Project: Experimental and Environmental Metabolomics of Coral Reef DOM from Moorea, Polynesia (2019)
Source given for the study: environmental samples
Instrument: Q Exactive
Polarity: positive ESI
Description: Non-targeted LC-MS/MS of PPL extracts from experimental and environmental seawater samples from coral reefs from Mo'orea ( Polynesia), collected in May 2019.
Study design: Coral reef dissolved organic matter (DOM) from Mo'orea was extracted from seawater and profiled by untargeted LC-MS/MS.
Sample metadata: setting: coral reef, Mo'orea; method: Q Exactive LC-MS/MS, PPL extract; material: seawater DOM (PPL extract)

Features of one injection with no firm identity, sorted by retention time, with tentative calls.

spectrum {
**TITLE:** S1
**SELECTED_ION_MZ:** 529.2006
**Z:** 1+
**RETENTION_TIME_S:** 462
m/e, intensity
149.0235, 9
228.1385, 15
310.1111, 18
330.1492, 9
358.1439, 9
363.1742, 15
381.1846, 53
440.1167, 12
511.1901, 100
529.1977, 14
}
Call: Tentative composition C27H33N2O7S+. (p = 0.51).
Possible structures for C27H32N2O7S [M+H]+ (probability): O=S(=O)([O-])c1cccc(C(=C2C=CC(=[N+](CCO)CCO)C=C2)c2ccc(N(CCO)CCO)cc2)c1 0.12 | none of these 0.88
Peak formulas, by exact mass: 529.1977 C27H33N2O7S+ precursor | 511.1901 C27H31N2O6S+ (loss of H2O) | 440.1167 C23H22NO6S+ (loss of C4H11NO) | 381.1846 C19H29N2O4S+ (loss of C8H4O3) | 363.1742 C19H27N2O3S+ (loss of C8H6O4) | 358.1439 C23H20NO3+ (loss of C4H13NO4S) | 330.1492 C22H20NO2+ (loss of C5H13NO5S) | 310.1111 C15H20NO4S+ | 228.1385 C15H18NO+ | 149.0235 C8H5O3+

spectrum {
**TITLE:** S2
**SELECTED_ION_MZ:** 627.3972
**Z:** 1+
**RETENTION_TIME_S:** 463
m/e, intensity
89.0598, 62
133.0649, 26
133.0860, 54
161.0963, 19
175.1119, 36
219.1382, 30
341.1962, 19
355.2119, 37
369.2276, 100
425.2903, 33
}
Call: Low-mass fragments fit 133.0860 C6H13O3+, 89.0598 C4H9O2+. Possible markers: 133.0860 (polyethylene glycol unit), 89.0598 (polyethylene glycol unit). Formula candidates: C31H55N4O9+ (score 0.38, explains 100%).

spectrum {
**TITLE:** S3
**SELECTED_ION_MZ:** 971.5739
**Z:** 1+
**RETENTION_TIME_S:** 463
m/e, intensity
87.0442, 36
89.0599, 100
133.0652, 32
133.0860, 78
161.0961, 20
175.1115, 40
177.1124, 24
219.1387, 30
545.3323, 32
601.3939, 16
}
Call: Low-mass fragments fit 133.0860 C6H13O3+, 89.0599 C4H9O2+, 87.0442 C4H7O2+. Possible markers: 133.0860 (polyethylene glycol unit), 89.0599 (polyethylene glycol unit).

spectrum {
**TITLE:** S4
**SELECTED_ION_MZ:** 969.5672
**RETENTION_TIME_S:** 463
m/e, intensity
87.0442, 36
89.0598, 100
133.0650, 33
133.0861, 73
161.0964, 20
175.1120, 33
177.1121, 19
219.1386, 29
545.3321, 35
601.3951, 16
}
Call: Low-mass fragments fit 133.0861 C6H13O3+, 89.0598 C4H9O2+, 87.0442 C4H7O2+. Possible markers: 133.0861 (polyethylene glycol unit), 89.0598 (polyethylene glycol unit).

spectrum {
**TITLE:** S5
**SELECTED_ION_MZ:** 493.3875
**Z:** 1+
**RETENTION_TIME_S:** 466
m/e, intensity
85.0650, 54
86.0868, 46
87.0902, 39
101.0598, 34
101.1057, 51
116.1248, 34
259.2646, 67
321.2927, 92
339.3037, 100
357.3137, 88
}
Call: Low-mass fragments fit 101.0598 C5H9O2+, 85.0650 C5H9O+.

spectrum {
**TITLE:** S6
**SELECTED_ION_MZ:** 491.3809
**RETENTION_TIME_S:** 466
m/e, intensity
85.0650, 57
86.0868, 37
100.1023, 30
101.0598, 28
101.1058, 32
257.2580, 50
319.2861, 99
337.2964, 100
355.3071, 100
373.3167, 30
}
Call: Low-mass fragments fit 101.0598 C5H9O2+, 85.0650 C5H9O+.

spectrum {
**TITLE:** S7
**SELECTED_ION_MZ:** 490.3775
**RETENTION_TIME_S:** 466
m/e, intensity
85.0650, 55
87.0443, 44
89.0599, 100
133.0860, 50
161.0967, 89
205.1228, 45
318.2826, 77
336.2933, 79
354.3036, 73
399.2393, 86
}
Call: Low-mass fragments fit 133.0860 C6H13O3+, 89.0599 C4H9O2+, 87.0443 C4H7O2+, 85.0650 C5H9O+. Possible markers: 133.0860 (polyethylene glycol unit), 89.0599 (polyethylene glycol unit).

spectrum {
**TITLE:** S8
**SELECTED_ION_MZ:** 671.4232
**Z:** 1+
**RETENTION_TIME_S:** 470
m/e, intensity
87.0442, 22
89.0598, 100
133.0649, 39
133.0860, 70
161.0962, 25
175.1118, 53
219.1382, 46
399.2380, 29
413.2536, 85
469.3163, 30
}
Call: Formula candidates: C33H59N4O10+ (score 0.66, explains 100%). Top candidate: [M+H]+ of C33H58N4O10. Under C33H59N4O10+: peaks explained: 469.3163 C26H45O7+, 413.2536 C22H37O7+, 399.2380 C21H35O7+, 219.1382 C14H19O2+, 175.1118 C12H15O+, 161.0962 C11H13O+, 133.0860 C6H13O3+, 133.0649 C9H9O+, 89.0598 C4H9O2+, 87.0442 C4H7O2+.

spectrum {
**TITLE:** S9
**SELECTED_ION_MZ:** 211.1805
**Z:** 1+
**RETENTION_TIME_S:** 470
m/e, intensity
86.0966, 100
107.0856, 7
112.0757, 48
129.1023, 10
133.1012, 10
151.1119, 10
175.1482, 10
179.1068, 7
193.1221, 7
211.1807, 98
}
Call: Tentatively N-cyclohexylpiperidine-1-carboxamide, O=C(NC1CCCCC1)N1CCCCC1 or a related isomer (C12H22N2O, [M+H]+). (p = 0.51).
Possible structures for C12H22N2O [M+H]+ (probability): N-cyclohexylpiperidine-1-carboxamide, O=C(NC1CCCCC1)N1CCCCC1 0.27 | none of these 0.73
Peak formulas, by exact mass: 211.1807 C12H23N2O+ precursor | 151.1119 C10H15O+ (loss of C2H8N2) | 133.1012 C10H13+ (loss of C2H10N2O) | 129.1023 C6H13N2O+ (loss of C6H10) | 112.0757 C6H10NO+ (loss of C6H13N) | 107.0856 C8H11+ (loss of C4H12N2O) | 86.0966 C5H12N+ (loss of C7H11NO)

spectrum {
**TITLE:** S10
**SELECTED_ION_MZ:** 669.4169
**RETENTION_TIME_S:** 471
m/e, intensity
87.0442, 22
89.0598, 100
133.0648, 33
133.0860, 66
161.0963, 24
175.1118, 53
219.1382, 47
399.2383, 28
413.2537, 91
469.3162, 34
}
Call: Low-mass fragments fit 133.0860 C6H13O3+, 89.0598 C4H9O2+, 87.0442 C4H7O2+. Possible markers: 133.0860 (polyethylene glycol unit), 89.0598 (polyethylene glycol unit). Formula candidates: C34H62NaO11+ (score 0.15, explains 100%).

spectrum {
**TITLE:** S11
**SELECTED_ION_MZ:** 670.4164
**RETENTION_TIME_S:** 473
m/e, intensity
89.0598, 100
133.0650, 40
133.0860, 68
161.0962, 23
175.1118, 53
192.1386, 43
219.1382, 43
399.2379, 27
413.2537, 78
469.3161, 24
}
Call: Tentative composition C35H60NO11+. (p = 0.80).
Peak formulas, by exact mass: 469.3161 C26H45O7+ | 413.2537 C22H37O7+ | 399.2379 C21H35O7+ | 219.1382 C14H19O2+ | 192.1386 C12H18NO+ | 175.1118 C12H15O+ | 161.0962 C11H13O+ | 133.0860 C6H13O3+ | 133.0650 C9H9O+ | 89.0598 C4H9O2+

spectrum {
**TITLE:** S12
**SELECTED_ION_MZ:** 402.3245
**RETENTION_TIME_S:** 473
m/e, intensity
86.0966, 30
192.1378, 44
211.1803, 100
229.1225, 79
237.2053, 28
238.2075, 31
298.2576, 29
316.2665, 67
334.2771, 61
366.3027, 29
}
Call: Neutral losses: 2 H2O to 366.3027. Low-mass fragments fit 86.0966 C5H12N+. Possible markers: 86.0966 (leucine or isoleucine immonium).

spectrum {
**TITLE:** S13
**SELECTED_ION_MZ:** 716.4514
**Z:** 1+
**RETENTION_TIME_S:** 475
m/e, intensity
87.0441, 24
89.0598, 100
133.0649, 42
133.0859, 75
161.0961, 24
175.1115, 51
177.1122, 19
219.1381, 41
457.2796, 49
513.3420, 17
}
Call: Low-mass fragments fit 133.0859 C6H13O3+, 89.0598 C4H9O2+, 87.0441 C4H7O2+. Possible markers: 133.0859 (polyethylene glycol unit), 89.0598 (polyethylene glycol unit).

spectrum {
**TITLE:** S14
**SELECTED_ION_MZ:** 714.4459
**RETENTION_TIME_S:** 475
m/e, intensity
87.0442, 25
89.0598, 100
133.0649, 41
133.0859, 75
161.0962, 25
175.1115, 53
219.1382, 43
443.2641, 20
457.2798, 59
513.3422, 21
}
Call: Low-mass fragments fit 133.0859 C6H13O3+, 89.0598 C4H9O2+, 87.0442 C4H7O2+. Possible markers: 133.0859 (polyethylene glycol unit), 89.0598 (polyethylene glycol unit).

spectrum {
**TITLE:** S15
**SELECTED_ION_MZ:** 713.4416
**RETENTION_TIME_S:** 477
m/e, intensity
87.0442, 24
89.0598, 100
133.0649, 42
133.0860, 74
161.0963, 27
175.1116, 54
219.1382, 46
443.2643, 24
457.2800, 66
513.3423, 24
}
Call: Low-mass fragments fit 133.0860 C6H13O3+, 89.0598 C4H9O2+, 87.0442 C4H7O2+. Possible markers: 133.0860 (polyethylene glycol unit), 89.0598 (polyethylene glycol unit). Formula candidates: C37H65N2O9S+ (score 0.14, explains 100%).

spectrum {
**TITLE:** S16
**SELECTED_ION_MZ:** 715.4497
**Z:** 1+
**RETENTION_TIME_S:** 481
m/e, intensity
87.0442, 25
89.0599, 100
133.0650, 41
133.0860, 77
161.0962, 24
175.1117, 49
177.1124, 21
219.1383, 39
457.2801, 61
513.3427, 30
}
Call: Low-mass fragments fit 133.0860 C6H13O3+, 89.0599 C4H9O2+, 87.0442 C4H7O2+. Possible markers: 133.0860 (polyethylene glycol unit), 89.0599 (polyethylene glycol unit).

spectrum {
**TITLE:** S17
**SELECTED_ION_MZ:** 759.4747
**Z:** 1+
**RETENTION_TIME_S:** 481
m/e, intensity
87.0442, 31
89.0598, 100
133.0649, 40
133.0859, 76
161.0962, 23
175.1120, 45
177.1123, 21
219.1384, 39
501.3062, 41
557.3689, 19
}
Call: Low-mass fragments fit 133.0859 C6H13O3+, 89.0598 C4H9O2+, 87.0442 C4H7O2+. Possible markers: 133.0859 (polyethylene glycol unit), 89.0598 (polyethylene glycol unit). Formula candidates: C37H67N4O12+ (score 0.11, explains 100%).

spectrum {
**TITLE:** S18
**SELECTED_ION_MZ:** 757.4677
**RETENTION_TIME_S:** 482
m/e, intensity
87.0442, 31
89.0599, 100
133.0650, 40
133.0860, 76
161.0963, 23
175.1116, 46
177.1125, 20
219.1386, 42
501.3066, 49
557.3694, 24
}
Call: Low-mass fragments fit 133.0860 C6H13O3+, 89.0599 C4H9O2+, 87.0442 C4H7O2+. Possible markers: 133.0860 (polyethylene glycol unit), 89.0599 (polyethylene glycol unit).

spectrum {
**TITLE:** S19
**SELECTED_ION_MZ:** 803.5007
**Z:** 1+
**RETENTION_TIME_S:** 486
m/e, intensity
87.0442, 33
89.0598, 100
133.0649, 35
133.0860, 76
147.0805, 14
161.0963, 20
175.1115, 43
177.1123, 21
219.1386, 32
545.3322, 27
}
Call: Low-mass fragments fit 133.0860 C6H13O3+, 89.0598 C4H9O2+, 87.0442 C4H7O2+. Possible markers: 133.0860 (polyethylene glycol unit), 89.0598 (polyethylene glycol unit).

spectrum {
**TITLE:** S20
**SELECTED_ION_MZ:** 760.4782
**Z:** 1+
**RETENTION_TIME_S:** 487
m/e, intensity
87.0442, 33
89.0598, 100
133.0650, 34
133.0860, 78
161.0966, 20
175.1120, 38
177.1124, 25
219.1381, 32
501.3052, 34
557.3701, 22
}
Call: Low-mass fragments fit 133.0860 C6H13O3+, 89.0598 C4H9O2+, 87.0442 C4H7O2+. Possible markers: 133.0860 (polyethylene glycol unit), 89.0598 (polyethylene glycol unit).

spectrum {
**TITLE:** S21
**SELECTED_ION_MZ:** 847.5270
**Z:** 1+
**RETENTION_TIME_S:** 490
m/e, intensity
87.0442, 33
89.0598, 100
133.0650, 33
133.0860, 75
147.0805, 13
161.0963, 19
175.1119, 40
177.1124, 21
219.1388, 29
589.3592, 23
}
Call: Low-mass fragments fit 133.0860 C6H13O3+, 89.0598 C4H9O2+, 87.0442 C4H7O2+. Possible markers: 133.0860 (polyethylene glycol unit), 89.0598 (polyethylene glycol unit).

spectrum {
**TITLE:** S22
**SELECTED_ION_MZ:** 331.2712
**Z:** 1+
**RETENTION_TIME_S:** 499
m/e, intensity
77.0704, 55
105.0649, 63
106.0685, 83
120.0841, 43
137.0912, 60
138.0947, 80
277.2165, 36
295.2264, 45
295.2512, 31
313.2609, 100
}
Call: Neutral losses: H2O to 313.2609, 2 H2O to 295.2512.

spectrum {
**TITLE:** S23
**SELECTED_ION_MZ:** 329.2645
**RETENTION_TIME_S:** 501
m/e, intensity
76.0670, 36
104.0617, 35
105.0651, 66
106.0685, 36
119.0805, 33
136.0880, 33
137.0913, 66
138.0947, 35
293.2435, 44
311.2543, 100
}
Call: Neutral losses: H2O to 311.2543, 2 H2O to 293.2435.

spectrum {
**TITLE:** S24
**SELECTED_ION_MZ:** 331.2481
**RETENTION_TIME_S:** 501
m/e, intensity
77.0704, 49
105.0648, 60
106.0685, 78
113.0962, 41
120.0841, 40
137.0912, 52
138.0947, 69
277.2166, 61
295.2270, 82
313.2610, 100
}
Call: Likely formula C18H34O5 ([M+H]+, ion C18H35O5+). This scan alone may not settle the call. (p = 0.88).
Peak formulas, by exact mass: 295.2270 C18H31O3+ (loss of 2 H2O) | 277.2166 C18H29O2+ (loss of 3 H2O) | 113.0962 C7H13O+

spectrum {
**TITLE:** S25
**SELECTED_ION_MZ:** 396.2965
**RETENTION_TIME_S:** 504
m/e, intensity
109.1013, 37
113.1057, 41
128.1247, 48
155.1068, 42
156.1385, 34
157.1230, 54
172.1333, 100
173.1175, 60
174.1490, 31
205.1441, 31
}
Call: Low-mass fragments fit 174.1490 C9H20NO2+, 173.1175 C9H17O3+, 172.1333 C9H18NO2+, 156.1385 C9H18NO+, 155.1068 C9H15O2+, 109.1013 C8H13+.

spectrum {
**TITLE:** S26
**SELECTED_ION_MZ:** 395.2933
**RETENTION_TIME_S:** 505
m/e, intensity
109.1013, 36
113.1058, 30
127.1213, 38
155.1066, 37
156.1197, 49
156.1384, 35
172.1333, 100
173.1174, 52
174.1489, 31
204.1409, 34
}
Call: Low-mass fragments fit 174.1489 C9H20NO2+, 173.1174 C9H17O3+, 172.1333 C9H18NO2+, 156.1384 C9H18NO+, 155.1066 C9H15O2+, 109.1013 C8H13+.

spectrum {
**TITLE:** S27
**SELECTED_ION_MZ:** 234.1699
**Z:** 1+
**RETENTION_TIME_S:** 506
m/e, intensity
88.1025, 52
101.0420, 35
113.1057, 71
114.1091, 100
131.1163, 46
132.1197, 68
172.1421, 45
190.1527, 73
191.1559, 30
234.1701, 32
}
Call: Tentative composition C11H24NO4+. Some main peaks are unassigned, so the spectrum may be mixed.

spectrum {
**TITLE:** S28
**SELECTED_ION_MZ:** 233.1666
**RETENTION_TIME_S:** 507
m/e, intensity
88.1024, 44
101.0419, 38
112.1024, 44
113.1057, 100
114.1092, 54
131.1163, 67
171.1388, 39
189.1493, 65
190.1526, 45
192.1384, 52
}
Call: Unknown.

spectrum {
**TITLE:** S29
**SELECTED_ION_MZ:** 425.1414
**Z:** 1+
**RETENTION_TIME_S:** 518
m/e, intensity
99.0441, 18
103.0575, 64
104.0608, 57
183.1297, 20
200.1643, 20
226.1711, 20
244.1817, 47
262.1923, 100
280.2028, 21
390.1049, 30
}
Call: Neutral losses: H2O + NH3 to 390.1049. Low-mass fragments fit 99.0441 C5H7O2+.

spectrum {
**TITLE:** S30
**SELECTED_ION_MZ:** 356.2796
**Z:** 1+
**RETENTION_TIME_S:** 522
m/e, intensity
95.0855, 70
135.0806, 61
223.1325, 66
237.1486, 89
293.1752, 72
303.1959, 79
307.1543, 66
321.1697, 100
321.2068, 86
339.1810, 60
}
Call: Tentative composition C20H38NO4+.
